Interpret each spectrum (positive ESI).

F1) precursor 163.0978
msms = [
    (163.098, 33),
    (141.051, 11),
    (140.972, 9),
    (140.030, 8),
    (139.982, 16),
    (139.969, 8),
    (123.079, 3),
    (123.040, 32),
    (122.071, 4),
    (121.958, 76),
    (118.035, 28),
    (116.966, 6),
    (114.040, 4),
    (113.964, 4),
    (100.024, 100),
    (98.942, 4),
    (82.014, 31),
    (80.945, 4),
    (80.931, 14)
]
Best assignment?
Best ion formula, uncertain: C8H11N4+. This spectrum alone may not be enough to confirm it. Some main peaks are unassigned, so the spectrum may be mixed. RT 350 s.

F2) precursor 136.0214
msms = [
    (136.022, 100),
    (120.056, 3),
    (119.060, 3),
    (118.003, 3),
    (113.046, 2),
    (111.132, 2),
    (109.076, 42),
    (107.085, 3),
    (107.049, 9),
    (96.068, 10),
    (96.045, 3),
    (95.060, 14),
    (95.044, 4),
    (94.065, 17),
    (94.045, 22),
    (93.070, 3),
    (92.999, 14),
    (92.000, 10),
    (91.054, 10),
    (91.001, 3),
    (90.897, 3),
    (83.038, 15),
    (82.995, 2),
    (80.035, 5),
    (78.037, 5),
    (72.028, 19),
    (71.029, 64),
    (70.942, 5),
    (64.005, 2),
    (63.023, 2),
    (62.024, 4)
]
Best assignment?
Formula: undetermined. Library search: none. RT 364 s.

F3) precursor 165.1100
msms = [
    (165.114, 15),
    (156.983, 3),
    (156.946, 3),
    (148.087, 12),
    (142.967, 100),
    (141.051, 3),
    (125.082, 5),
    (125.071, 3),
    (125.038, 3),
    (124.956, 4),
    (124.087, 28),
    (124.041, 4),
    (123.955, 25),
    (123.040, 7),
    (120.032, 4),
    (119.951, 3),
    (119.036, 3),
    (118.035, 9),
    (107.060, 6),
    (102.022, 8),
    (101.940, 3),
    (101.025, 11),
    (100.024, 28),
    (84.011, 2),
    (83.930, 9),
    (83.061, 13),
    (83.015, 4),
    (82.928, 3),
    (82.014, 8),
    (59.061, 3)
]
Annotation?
Best ion formula, uncertain: C6H14N4Na+. This spectrum alone may not be enough to confirm it. Some main peaks are unassigned, so the spectrum may be mixed. RT 380 s.

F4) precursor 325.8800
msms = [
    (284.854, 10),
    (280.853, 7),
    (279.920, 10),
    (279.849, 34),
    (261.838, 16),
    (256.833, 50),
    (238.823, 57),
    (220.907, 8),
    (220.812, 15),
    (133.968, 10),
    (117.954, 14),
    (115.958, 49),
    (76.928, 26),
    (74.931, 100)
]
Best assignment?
Likely inorganic or metal-containing ion. RT 411 s.

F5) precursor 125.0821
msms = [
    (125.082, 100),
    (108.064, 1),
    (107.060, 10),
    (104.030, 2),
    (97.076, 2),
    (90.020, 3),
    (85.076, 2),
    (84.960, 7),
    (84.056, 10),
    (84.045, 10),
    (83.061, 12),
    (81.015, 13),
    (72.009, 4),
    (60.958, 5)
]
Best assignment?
Best ion formula, uncertain: C5H9N4+. This spectrum alone may not be enough to confirm it. RT 459 s.

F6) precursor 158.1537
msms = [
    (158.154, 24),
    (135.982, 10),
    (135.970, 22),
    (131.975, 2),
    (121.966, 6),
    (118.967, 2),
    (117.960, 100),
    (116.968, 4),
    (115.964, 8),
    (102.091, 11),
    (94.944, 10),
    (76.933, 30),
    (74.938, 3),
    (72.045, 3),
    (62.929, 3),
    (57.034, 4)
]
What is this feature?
Best ion formula, uncertain: C9H20NO+. Some main peaks are unassigned, so the spectrum may be mixed. RT 482 s.

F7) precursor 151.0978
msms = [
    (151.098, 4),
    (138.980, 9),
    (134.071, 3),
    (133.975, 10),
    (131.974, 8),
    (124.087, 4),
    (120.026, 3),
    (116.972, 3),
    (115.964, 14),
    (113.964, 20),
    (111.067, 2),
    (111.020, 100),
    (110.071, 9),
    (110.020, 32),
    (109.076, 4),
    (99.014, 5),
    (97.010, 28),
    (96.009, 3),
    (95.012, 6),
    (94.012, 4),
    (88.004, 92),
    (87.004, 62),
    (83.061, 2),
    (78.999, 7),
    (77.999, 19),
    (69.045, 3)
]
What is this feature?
Best ion formula, uncertain: C7H11N4+. This spectrum alone may not be enough to confirm it. Some main peaks are unassigned, so the spectrum may be mixed. RT 508 s.

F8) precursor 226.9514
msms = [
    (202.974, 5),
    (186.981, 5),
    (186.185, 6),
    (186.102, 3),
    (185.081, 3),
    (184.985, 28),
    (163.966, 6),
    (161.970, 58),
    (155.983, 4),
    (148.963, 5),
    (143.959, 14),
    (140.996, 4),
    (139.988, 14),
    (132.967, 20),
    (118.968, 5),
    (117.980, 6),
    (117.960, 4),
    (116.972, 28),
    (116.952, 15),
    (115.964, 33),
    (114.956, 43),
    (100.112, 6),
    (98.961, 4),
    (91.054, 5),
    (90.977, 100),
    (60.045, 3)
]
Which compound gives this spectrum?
Likely inorganic or metal-containing ion. RT 553 s.

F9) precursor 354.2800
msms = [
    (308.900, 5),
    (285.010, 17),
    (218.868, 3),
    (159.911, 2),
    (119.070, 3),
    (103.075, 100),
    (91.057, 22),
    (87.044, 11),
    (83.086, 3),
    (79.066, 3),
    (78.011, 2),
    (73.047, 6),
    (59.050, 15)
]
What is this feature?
Formula: undetermined. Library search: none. RT 560 s.

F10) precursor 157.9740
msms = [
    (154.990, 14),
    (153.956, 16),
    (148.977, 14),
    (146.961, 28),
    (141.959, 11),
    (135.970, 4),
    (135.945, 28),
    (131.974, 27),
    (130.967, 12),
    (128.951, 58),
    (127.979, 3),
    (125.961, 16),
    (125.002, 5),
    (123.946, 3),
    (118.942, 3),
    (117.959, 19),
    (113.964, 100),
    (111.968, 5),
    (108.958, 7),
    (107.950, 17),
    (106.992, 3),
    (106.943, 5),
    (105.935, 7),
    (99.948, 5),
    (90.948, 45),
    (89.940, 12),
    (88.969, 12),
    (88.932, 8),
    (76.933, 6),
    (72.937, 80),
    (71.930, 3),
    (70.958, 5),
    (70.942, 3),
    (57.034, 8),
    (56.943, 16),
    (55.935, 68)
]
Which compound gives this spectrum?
Likely inorganic or metal-containing ion. RT 749 s.

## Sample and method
Mass spectrometer: Q Exactive
Sample: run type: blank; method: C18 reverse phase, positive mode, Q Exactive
Data set: ONR Primary - plasma
MassIVE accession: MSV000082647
